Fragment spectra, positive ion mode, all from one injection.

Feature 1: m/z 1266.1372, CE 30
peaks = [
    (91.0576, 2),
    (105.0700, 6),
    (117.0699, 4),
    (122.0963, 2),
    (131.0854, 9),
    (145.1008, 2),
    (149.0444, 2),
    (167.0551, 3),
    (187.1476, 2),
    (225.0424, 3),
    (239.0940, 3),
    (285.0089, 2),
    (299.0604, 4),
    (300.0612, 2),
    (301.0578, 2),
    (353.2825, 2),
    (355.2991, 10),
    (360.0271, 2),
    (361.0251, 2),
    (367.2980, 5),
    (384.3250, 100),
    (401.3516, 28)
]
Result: Low-mass fragments fit 131.0854 C10H11+, 105.0700 C8H9+. No formula scored well. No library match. Retention 1090 s.

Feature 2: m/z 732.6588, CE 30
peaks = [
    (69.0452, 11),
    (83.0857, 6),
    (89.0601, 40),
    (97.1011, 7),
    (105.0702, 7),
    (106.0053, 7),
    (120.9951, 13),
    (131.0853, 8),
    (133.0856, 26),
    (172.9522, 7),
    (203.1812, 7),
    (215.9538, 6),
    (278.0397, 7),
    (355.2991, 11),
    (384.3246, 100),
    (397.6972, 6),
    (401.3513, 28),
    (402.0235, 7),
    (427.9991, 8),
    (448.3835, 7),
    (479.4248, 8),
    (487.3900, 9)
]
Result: Low-mass fragments fit 133.0856 C6H13O3+, 131.0853 C10H11+, 105.0702 C8H9+, 97.1011 C7H13+, 89.0601 C4H9O2+, 83.0857 C6H11+, 69.0452 C3H5N2+. Often a marker: 133.0856 (polyethylene glycol unit), 89.0601 (polyethylene glycol unit); isomers are possible. No formula scored well. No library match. Retention 1090 s.

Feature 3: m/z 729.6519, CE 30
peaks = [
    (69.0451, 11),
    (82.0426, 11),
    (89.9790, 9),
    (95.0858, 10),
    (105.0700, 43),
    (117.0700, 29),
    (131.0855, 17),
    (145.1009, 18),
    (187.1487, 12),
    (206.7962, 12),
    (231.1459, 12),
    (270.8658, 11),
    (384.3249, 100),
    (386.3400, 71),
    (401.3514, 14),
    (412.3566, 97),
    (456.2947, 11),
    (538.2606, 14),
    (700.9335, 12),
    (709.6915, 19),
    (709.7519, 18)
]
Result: Low-mass fragments fit 145.1009 C11H13+, 131.0855 C10H11+, 117.0700 C9H9+, 105.0700 C8H9+, 95.0858 C7H11+, 69.0451 C3H5N2+. No formula scored well. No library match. Retention 1090 s.

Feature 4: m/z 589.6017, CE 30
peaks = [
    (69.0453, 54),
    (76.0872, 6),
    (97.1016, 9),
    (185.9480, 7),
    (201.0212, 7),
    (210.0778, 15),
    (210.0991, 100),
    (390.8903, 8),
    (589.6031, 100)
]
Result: Low-mass fragments fit 97.1016 C7H13+, 76.0872 C2H10N3+, 69.0453 C3H5N2+. No formula scored well. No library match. Retention 1091 s.

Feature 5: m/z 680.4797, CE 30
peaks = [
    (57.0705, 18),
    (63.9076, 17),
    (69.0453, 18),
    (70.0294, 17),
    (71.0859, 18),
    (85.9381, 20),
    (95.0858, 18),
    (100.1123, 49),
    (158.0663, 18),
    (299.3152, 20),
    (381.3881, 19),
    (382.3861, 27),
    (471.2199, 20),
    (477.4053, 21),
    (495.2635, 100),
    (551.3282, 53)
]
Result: Ion formula probably C42H67NO4P+. Another ion of the same compound would help confirm this. Retention 1091 s.

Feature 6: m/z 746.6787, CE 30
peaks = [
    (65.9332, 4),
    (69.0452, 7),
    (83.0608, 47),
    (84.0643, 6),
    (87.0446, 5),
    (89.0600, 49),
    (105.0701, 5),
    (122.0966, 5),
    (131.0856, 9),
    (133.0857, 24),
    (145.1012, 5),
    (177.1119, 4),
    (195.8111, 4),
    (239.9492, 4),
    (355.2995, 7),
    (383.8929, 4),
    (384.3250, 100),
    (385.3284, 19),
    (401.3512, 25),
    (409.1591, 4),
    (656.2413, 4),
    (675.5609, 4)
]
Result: Low-mass fragments fit 133.0857 C6H13O3+, 131.0856 C10H11+, 122.0966 C8H12N+, 105.0701 C8H9+, 89.0600 C4H9O2+, 83.0608 C4H7N2+, 69.0452 C3H5N2+. Often a marker: 133.0857 (polyethylene glycol unit), 89.0600 (polyethylene glycol unit); isomers are possible. No formula scored well. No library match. Retention 1091 s.

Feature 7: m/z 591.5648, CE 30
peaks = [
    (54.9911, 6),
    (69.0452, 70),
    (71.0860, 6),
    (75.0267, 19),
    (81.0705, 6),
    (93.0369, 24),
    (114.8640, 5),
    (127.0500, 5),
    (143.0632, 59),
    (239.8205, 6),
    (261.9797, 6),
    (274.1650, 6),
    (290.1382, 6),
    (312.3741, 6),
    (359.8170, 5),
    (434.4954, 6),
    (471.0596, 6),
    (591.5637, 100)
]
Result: Low-mass fragments fit 127.0500 C5H7N2O2+, 81.0705 C6H9+, 71.0860 C5H11+, 69.0452 C3H5N2+. No formula scored well. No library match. Retention 1091 s.

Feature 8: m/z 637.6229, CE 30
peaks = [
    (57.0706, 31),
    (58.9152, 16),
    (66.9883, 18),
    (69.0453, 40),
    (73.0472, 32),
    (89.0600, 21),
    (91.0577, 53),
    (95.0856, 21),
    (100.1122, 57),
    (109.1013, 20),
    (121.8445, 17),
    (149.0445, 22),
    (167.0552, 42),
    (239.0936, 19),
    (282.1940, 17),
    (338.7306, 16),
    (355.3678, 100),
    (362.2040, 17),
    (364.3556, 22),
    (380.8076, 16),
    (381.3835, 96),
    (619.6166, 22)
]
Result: Ion formula probably C40H81N2O3+. Retention 1092 s.

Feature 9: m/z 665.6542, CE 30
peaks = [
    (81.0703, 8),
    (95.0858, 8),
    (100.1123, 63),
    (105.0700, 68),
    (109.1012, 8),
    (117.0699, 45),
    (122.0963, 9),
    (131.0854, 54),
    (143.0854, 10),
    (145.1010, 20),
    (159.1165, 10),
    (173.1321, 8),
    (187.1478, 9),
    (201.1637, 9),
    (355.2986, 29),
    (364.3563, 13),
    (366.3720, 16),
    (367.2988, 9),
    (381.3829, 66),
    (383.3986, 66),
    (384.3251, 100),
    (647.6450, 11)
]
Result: Likely formula C42H84N2O3 ([M+H]+, ion C42H85N2O3+). Retention 1092 s.

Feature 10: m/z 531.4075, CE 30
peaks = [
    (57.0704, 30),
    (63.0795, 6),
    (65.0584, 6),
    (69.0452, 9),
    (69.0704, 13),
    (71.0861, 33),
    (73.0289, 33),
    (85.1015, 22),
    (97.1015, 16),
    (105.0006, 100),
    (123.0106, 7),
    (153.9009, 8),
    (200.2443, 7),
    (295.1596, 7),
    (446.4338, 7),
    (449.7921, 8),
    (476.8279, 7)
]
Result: [M+H]+ of C30H58O5S; probably CCCCCCCCCCCCOC(=O)CCSCCC(=O)OCCCCCCC(O)CCCCC or a near isomer. Retention 1092 s.
Peaks: 57.0704 = C4H9+ | 69.0704 = C5H9+ | 71.0861 = C5H11+ | 73.0289 = C3H5O2+ | 85.1015 = C6H13+ | 97.1015 = C7H13+ | 105.0006 = C3H5O2S+ | 123.0106 = C3H7O3S+
Chance of each structure for C30H58O5S [M+H]+: Didodecyl 3,3'-sulphinylbispropionate, CCCCCCCCCCCCOC(=O)CC[S+]([O-])CCC(=O)OCCCCCCCCCCCC (0.30) | CCCCCCCCCCCCOC(=O)CCSCCC(=O)OCCCCCCC(O)CCCCC (0.05) | CCCCCCCCCCCCOC(=O)CCSCC(O)C(=O)OCCCCCCCCCCCC (0.04) | CC(C)CCCCCCCCCOC(=O)CC[S+]([O-])CCC(=O)OCCCCCCCCCC(C)C (in silico) (0.03) | CCCCCCCCCCCCOC(=O)CCSCCC(=O)OCCCCCCCCCCCCO (in silico) (0.03) | something else (0.55)

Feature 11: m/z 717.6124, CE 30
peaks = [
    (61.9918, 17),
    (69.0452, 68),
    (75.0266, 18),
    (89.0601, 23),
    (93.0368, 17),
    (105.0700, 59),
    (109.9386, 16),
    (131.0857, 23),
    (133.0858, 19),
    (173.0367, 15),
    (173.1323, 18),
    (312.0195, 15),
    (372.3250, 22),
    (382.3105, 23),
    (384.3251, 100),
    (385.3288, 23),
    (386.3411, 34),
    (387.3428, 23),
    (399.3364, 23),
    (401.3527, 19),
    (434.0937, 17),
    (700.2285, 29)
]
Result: Low-mass fragments fit 173.1323 C13H17+, 133.0858 C6H13O3+, 131.0857 C10H11+, 105.0700 C8H9+, 89.0601 C4H9O2+, 69.0452 C3H5N2+. Often a marker: 133.0858 (polyethylene glycol unit), 89.0601 (polyethylene glycol unit); isomers are possible. No formula scored well. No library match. Retention 1092 s.

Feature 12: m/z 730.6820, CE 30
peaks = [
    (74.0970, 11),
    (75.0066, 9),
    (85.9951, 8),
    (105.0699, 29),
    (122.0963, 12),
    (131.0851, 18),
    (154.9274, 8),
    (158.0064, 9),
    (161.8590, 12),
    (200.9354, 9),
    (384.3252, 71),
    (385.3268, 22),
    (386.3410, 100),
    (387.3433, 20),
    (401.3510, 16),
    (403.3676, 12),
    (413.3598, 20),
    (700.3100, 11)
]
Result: Low-mass fragments fit 122.0963 C8H12N+, 105.0699 C8H9+, 74.0970 C4H12N+. No formula scored well. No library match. Retention 1092 s.

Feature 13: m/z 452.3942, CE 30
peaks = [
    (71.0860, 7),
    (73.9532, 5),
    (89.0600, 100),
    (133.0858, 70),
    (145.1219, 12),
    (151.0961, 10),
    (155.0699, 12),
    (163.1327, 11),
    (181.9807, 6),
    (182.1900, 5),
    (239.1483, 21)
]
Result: Tentatively CCCCCCCCCCCCCCOCCOCCOCCOCCOCCO or a related isomer (C24H50O6, [M+NH4]+). Retention 1093 s.
Peaks: 71.0860 = C5H11+ | 145.1219 = C8H17O2+ | 151.0961 = C6H15O4+ | 155.0699 = C8H11O3+ | 163.1327 = C8H19O3+ | 182.1900 = C12H24N+ | 239.1483 = C10H23O6+
Chance of each structure for C24H50O6 [M+NH4]+: CCCCCCCCCCCCCCOCCOCCOCCOCCOCCO (0.42) | something else (0.58)

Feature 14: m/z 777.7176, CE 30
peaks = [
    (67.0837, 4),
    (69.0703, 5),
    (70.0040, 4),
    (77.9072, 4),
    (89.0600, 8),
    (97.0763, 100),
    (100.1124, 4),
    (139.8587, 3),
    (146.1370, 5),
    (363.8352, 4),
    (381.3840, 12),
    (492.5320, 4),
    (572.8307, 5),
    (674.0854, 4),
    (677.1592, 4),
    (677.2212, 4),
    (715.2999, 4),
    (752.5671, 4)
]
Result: Low-mass fragments fit 97.0763 C5H9N2+, 89.0600 C4H9O2+. No formula scored well. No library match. Retention 1093 s.

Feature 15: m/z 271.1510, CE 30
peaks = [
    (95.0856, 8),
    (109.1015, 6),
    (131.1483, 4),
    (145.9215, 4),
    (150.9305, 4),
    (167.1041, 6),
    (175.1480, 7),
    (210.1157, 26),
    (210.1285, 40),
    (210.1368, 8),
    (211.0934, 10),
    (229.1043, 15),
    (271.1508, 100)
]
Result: Precursor loses C3H6 to 229.1043. Low-mass fragments fit 109.1015 C8H13+, 95.0856 C7H11+. No formula scored well. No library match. Retention 1093 s.

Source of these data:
MS platform: Thermo Q Exactive HF-X Orbitrap
Run type: pooled QC
Method: reversed phase C30, polarity switching
Sample metadata: material: Blood (plasma); sec fraction: QC Pool; sample source: Plasma VLDL Fraction; chromatography: Reversed phase; Thermo Accucore C30 (150 x 2.1 mm, 2.6 µm)
Study: Lipidomics characterization from plasma VLDL fractions isolated from human PNPLA3 wild type and human PNPLA3(I148M) knock in mice.
